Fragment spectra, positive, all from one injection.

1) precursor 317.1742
317.174 [1.000](C19H25O4+ precursor) 299.201 [0.270] 299.164 [0.224](C19H23O3+ (loss of H2O)) 271.169 [0.174](C18H23O2+ (loss of CH2O2)) 107.086 [0.118](C8H11+) 133.101 [0.111] 95.086 [0.111](C7H11+) 189.999 [0.109] 149.096 [0.101](C10H13O+ (loss of C9H12O3)) 173.096 [0.099](C12H13O+ (loss of C7H12O3)) 121.101 [0.083](C9H13+ (loss of C10H12O4)) 217.995 [0.083] 105.070 [0.079](C8H9+) 253.159 [0.077](C18H21O+ (loss of CH2O2 + H2O)) 135.081 [0.076] 161.097 [0.076](C11H13O+ (loss of C8H12O3)) 123.081 [0.075](C8H11O+ (loss of C11H14O3)) 119.086 [0.075](C9H11+ (loss of C10H14O4)) 159.117 [0.074](C12H15+ (loss of C7H10O4)) 257.154 [0.073](C17H21O2+ (loss of C2H4O2)) 145.101 [0.072] 93.070 [0.069](C7H9+)
Assignment: Ion formula C19H25O4+; adduct and structure open. Retention time: 8.9 min.

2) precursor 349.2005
349.201 [1.000](C20H29O5+ precursor) 331.190 [0.494] 313.180 [0.254](C20H25O3+ (loss of 2 H2O)) 135.081 [0.233] 285.185 [0.225](C19H25O2+ (loss of CH2O2 + H2O)) 107.086 [0.214](C8H11+) 145.101 [0.183] 93.070 [0.182](C7H9+) 119.086 [0.178](C9H11+) 95.086 [0.175](C7H11+) 121.101 [0.172](C9H13+) 332.194 [0.167] 303.196 [0.166](C19H27O3+ (loss of CH2O2)) 161.096 [0.163](C11H13O+ (loss of C9H16O4)) 123.081 [0.161](C8H11O+) 109.065 [0.157](C7H9O+) 159.117 [0.151](C12H15+ (loss of C8H14O5)) 271.169 [0.151](C18H23O2+ (loss of C2H6O3)) 289.180 [0.150](C18H25O3+ (loss of C2H4O2)) 109.102 [0.148](C8H13+) 131.085 [0.148](C10H11+) 173.133 [0.141](C13H17+ (loss of C7H12O5))
Assignment: C20H29O5+; most likely C20H28O5 as [M+H]+. No structure assigned. Retention time: 8.9 min.

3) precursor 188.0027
188.003 [1.000](C8H8Cl2N+ precursor) 117.058 [0.387] 153.034 [0.358](C8H8ClN+•) 152.026 [0.262](C8H7ClN+ (loss of HCl)) 118.065 [0.043](C8H8N+ (loss of Cl2)) 128.071 [0.041] 84.045 [0.034] 111.044 [0.026] 160.076 [0.019] 170.081 [0.019] 83.050 [0.018] 126.055 [0.017] 146.081 [0.015] 85.029 [0.015] 110.060 [0.012]
Assignment: Ion formula C8H8Cl2N+; adduct and structure open. Retention time: 9.0 min.

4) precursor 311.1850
209.117 [1.000](C12H17O3+ (loss of C5H10O2)) 237.112 [0.741](C13H17O4+ (loss of C4H10O)) 255.122 [0.134](C13H19O5+ (loss of C4H8)) 153.055 [0.096](C8H9O3+ (loss of C9H18O2)) 191.106 [0.048](C12H15O2+ (loss of C5H12O3)) 293.178 [0.045] 181.122 [0.040](C11H17O2+ (loss of C6H10O3)) 137.096 [0.035] 111.044 [0.034] 181.050 [0.031]
Assignment: C17H27O5+; most likely C17H26O5 as [M+H]+. No structure assigned. Retention time: 9.0 min.

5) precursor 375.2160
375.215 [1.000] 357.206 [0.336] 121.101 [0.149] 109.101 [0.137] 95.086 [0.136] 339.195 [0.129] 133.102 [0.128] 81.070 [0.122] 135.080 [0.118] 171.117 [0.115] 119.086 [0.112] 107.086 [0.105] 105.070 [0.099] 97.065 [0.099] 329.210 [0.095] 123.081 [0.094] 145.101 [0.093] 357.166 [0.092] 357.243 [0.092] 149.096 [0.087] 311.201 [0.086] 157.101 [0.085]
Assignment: Losses from the precursor: H2O to 357.206, 2 H2O to 339.195, CH2O2 + H2O to 311.201. Small ions: 171.117 C13H15+, 157.101 C12H13+, 149.096 C10H13O+, 123.081 C8H11O+, 121.101 C9H13+, 119.086 C9H11+, 109.101 C8H13+, 107.086 C8H11+, 105.070 C8H9+, 97.065 C6H9O+, 95.086 C7H11+, 81.070 C6H9+. Retention time: 9.0 min.

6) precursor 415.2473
415.248 [1.000](C25H35O5+ precursor) 397.241 [0.351] 145.101 [0.258] 119.086 [0.253](C9H11+) 121.101 [0.226](C9H13+) 107.086 [0.209](C8H11+) 379.226 [0.185] 135.081 [0.184] 133.101 [0.183] 185.133 [0.176](C14H17+) 397.197 [0.165] 351.233 [0.162](C24H31O2+ (loss of CH2O2 + H2O)) 157.101 [0.158](C12H13+) 243.099 [0.157] 95.086 [0.156](C7H11+) 149.096 [0.156](C10H13O+) 161.096 [0.154](C11H13O+) 163.112 [0.152](C11H15O+) 369.243 [0.152](C24H33O3+ (loss of CH2O2)) 81.070 [0.151](C6H9+) 171.117 [0.150](C13H15+) 123.081 [0.145](C8H11O+)
Assignment: Ion formula C25H35O5+; adduct and structure open. This scan alone may not settle the call. Retention time: 9.0 min.

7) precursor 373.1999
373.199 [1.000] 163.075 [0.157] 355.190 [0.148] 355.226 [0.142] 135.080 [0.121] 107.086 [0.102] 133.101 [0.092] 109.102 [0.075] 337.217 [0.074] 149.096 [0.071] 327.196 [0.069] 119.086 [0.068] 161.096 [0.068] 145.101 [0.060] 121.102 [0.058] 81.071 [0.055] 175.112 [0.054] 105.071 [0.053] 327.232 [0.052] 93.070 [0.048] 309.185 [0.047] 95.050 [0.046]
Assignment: Losses from the precursor: H2O to 355.190, CH2O2 to 327.196, CH2O2 + H2O to 309.185. Small ions: 149.096 C10H13O+, 121.102 C9H13+, 119.086 C9H11+, 109.102 C8H13+, 107.086 C8H11+, 105.071 C8H9+, 95.050 C6H7O+, 93.070 C7H9+, 81.071 C6H9+. Retention time: 9.0 min.

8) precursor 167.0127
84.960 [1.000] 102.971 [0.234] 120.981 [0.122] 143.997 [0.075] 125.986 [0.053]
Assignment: Reads as inorganic or metal-containing ion. Retention time: 9.0 min.

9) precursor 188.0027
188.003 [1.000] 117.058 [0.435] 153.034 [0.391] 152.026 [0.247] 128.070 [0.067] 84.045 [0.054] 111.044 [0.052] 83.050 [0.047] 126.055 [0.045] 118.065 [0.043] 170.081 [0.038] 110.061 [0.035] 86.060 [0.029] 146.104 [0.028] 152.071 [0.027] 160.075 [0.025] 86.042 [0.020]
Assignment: Ion formula C8H8Cl2N+; adduct and structure open. Retention time: 9.1 min.

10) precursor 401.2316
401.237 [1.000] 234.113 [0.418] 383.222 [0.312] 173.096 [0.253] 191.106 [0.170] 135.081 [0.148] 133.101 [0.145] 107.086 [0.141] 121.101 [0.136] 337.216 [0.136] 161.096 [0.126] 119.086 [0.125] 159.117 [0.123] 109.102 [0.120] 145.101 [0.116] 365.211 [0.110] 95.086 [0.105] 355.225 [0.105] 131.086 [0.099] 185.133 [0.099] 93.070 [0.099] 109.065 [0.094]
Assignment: Losses from the precursor: H2O to 383.222, 2 H2O to 365.211, CH2O2 + H2O to 337.216. Small ions: 159.117 C12H15+, 131.086 C10H11+, 121.101 C9H13+, 119.086 C9H11+, 109.102 C8H13+, 109.065 C7H9O+, 107.086 C8H11+, 95.086 C7H11+, 93.070 C7H9+. Retention time: 9.1 min.

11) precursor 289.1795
289.180 [1.000](C18H25O3+ precursor) 189.006 [0.810] 188.003 [0.562] 271.169 [0.483](C18H23O2+ (loss of H2O)) 90.977 [0.273] 271.134 [0.225] 229.159 [0.205](C16H21O+ (loss of C2H4O2)) 243.174 [0.182] 149.060 [0.152](C9H9O2+ (loss of C9H16O)) 133.101 [0.144] 229.123 [0.143](C15H17O2+ (loss of C3H8O)) 119.086 [0.135](C9H11+ (loss of C9H14O3)) 109.065 [0.135](C7H9O+ (loss of C11H16O2)) 145.102 [0.135] 213.127 [0.133](C15H17O+ (loss of C3H8O2)) 243.137 [0.128] 107.086 [0.123](C8H11+ (loss of C10H14O3)) 231.017 [0.119] 159.117 [0.118](C12H15+ (loss of C6H10O3)) 211.149 [0.113](C16H19+ (loss of C2H6O3)) 171.117 [0.112](C13H15+ (loss of C5H10O3)) 173.096 [0.108](C12H13O+ (loss of C6H12O2))
Assignment: Ion formula C18H25O3+; adduct and structure open. Retention time: 9.1 min.

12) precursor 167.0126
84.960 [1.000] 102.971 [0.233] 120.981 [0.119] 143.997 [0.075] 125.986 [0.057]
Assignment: Reads as inorganic or metal-containing ion. Retention time: 9.1 min.

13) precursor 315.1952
315.195 [1.000](C20H27O3+ precursor) 297.149 [0.284] 297.186 [0.255](C20H25O2+ (loss of H2O)) 269.190 [0.212] 171.117 [0.164](C13H15+ (loss of C7H12O3)) 119.086 [0.145](C9H11+ (loss of C11H16O3)) 159.117 [0.128](C12H15+ (loss of C8H12O3)) 95.086 [0.122](C7H11+) 255.174 [0.112](C18H23O+ (loss of C2H4O2)) 241.122 [0.112](C16H17O2+ (loss of C4H10O)) 269.154 [0.110](C18H21O2+ (loss of C2H6O)) 199.112 [0.106](C14H15O+ (loss of C6H12O2)) 107.086 [0.105](C8H11+) 157.102 [0.103](C12H13+ (loss of C8H14O3)) 161.096 [0.100](C11H13O+ (loss of C9H14O2)) 133.101 [0.096] 255.139 [0.095](C17H19O2+ (loss of C3H8O)) 105.070 [0.086](C8H9+) 131.086 [0.085](C10H11+ (loss of C10H16O3)) 121.101 [0.084](C9H13+ (loss of C11H14O3)) 81.071 [0.080](C6H9+) 93.071 [0.080](C7H9+)
Assignment: Ion formula C20H27O3+; adduct and structure open. Retention time: 9.2 min.

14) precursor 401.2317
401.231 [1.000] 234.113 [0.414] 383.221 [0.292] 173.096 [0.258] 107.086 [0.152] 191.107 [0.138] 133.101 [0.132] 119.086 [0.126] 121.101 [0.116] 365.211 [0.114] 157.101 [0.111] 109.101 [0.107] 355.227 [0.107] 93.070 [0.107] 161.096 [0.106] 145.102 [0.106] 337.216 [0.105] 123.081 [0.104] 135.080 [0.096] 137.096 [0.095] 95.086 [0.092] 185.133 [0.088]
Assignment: Losses from the precursor: 2 H2O to 365.211, CH2O2 to 355.227, CH2O2 + H2O to 337.216. Small ions: 157.101 C12H13+, 123.081 C8H11O+, 121.101 C9H13+, 119.086 C9H11+, 109.101 C8H13+, 107.086 C8H11+, 95.086 C7H11+, 93.070 C7H9+. Retention time: 9.2 min.

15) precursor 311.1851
209.117 [1.000](C12H17O3+ (loss of C5H10O2)) 237.112 [0.824](C13H17O4+ (loss of C4H10O)) 255.123 [0.146](C13H19O5+ (loss of C4H8)) 153.055 [0.082](C8H9O3+ (loss of C9H18O2)) 293.177 [0.065] 191.107 [0.053](C12H15O2+ (loss of C5H12O3)) 181.050 [0.047](C9H9O4+ (loss of C8H18O)) 227.107 [0.040](C15H15O2+ (loss of C2H12O3)) 111.044 [0.040] 225.076 [0.035]
Assignment: C17H27O5+; most likely C17H26O5 as [M+H]+. No structure assigned. Retention time: 9.2 min.

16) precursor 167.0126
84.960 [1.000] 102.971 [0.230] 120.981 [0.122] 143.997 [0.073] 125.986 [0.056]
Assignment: Reads as inorganic or metal-containing ion. Retention time: 9.3 min.

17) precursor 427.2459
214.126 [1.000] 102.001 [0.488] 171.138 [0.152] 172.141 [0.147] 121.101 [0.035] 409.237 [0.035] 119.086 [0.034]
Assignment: Ion formula probably C24H36NaO5+. This spectrum alone may not be enough to confirm it. Some main peaks are unassigned, so the spectrum may be mixed. Retention time: 9.3 min.

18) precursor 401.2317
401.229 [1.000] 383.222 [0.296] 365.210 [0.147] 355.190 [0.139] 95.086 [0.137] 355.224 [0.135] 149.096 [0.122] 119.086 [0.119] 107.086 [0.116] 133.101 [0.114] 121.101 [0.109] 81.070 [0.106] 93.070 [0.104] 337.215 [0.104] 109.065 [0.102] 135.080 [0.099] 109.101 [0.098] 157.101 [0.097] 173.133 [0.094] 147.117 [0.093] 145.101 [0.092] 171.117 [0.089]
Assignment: Losses from the precursor: H2O to 383.222, C2H6O to 355.190. Small ions: 173.133 C13H17+, 171.117 C13H15+, 157.101 C12H13+, 149.096 C10H13O+, 147.117 C11H15+, 121.101 C9H13+, 119.086 C9H11+, 109.101 C8H13+, 109.065 C7H9O+, 107.086 C8H11+, 95.086 C7H11+, 93.070 C7H9+, 81.070 C6H9+. Retention time: 9.3 min.

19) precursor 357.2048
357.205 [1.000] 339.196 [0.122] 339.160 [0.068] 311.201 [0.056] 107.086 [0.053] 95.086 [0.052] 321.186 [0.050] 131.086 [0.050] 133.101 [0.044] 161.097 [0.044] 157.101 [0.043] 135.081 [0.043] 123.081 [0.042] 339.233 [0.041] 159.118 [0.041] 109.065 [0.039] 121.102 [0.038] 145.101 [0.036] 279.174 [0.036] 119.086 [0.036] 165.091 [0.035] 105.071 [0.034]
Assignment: Losses from the precursor: H2O to 339.196, 2 H2O to 321.186, CH2O2 to 311.201. Small ions: 159.118 C12H15+, 157.101 C12H13+, 131.086 C10H11+, 123.081 C8H11O+, 121.102 C9H13+, 119.086 C9H11+, 109.065 C7H9O+, 107.086 C8H11+, 105.071 C8H9+, 95.086 C7H11+. Retention time: 9.3 min.

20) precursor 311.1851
209.117 [1.000](C12H17O3+ (loss of C5H10O2)) 237.112 [0.760](C13H17O4+ (loss of C4H10O)) 255.122 [0.137] 153.055 [0.079](C8H9O3+ (loss of C9H18O2)) 293.174 [0.073] 191.106 [0.057](C12H15O2+ (loss of C5H12O3)) 266.183 [0.057] 111.044 [0.051](C6H7O2+) 181.123 [0.042](C11H17O2+ (loss of C6H10O3)) 211.111 [0.042] 181.049 [0.039] 119.086 [0.035]
Assignment: C17H27O5+; most likely C17H26O5 as [M+H]+. No structure assigned. Retention time: 9.4 min.

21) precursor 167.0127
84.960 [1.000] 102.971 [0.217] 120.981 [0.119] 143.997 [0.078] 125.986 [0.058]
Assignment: Reads as inorganic or metal-containing ion. Retention time: 9.5 min.

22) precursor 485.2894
485.291 [1.000](C29H41O6+ precursor) 467.283 [0.376] 133.101 [0.333] 109.102 [0.321](C8H13+) 147.117 [0.316](C11H15+) 95.086 [0.314](C7H11+) 107.086 [0.314](C8H11+) 121.102 [0.306](C9H13+) 145.101 [0.294] 119.086 [0.283](C9H11+) 165.054 [0.283](C9H9O3+) 159.117 [0.279](C12H15+) 135.081 [0.267] 123.117 [0.235](C9H15+) 173.133 [0.234](C13H17+) 161.096 [0.232](C11H13O+) 81.071 [0.232](C6H9+) 157.101 [0.221](C12H13+) 201.128 [0.211](C14H17O+) 175.112 [0.205](C12H15O+) 123.081 [0.200](C8H11O+) 135.117 [0.186](C10H15+)
Assignment: Ion formula C29H41O6+; adduct and structure open. Retention time: 9.5 min.

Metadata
Source given for the study: environmental samples
Mass spectrometer: Q Exactive
Study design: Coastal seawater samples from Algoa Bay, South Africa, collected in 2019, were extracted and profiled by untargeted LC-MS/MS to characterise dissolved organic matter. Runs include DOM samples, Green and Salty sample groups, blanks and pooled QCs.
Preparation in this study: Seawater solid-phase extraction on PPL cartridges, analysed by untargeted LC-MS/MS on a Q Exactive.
Extract: PPL solid-phase extraction
Material: coastal sea water DOM
Dataset: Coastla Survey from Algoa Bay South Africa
